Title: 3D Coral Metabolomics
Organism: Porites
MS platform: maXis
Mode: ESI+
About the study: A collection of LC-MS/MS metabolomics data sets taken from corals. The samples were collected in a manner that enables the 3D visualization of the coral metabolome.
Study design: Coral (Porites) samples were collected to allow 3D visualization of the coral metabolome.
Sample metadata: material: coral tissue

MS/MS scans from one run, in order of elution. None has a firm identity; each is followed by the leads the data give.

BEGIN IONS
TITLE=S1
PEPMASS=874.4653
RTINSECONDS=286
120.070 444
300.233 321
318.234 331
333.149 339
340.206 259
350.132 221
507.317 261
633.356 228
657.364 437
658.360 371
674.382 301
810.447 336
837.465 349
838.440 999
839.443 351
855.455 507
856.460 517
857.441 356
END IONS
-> Mass differences fit NH3 to 857.441, H2O to 856.460, 2 H2O to 838.440, CH2O2 + H2O to 810.447.

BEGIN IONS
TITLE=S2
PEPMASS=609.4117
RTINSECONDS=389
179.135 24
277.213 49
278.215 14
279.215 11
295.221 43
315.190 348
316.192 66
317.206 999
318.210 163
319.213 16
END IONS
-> Formula candidates: C33H57N2O8+, score 0.15.

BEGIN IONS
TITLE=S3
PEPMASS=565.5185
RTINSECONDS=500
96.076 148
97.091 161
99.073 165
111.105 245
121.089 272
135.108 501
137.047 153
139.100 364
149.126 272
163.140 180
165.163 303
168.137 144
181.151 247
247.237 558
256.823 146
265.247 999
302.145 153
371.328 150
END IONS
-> Ion formula probably C36H69O4+. Some main peaks are unassigned, so the spectrum may be mixed.

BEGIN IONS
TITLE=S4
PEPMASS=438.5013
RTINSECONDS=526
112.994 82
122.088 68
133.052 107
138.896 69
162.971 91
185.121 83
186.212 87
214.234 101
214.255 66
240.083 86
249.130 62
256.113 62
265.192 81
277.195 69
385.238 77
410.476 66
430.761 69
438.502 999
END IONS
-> Ion formula probably C30H64N+. A better scan would help confirm this.

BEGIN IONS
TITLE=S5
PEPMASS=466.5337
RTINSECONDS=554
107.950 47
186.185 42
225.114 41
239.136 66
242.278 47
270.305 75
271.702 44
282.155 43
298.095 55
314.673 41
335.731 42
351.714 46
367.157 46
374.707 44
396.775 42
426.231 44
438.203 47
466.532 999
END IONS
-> Ion formula probably C32H68N+. A better scan would help confirm this.

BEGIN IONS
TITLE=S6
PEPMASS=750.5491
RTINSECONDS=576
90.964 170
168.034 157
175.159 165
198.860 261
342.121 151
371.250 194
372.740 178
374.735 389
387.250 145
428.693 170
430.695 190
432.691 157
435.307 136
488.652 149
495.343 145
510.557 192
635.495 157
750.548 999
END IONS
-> Ion formula C41H77NNaO9+; adduct and structure open. This ion alone may not settle the call. Some main peaks are unassigned, so the spectrum may be mixed.

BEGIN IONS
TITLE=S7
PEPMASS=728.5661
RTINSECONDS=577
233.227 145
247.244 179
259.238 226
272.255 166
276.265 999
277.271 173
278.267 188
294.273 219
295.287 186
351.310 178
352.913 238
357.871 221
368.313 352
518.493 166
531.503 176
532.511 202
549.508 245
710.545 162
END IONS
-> Ion formula C41H78NO9+; adduct and structure open. Some main peaks are unassigned, so the spectrum may be mixed.

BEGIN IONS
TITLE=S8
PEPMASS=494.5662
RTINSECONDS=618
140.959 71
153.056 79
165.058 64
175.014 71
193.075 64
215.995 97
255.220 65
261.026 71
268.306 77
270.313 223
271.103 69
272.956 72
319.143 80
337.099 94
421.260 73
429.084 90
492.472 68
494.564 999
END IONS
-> Ion formula probably C34H72N+.
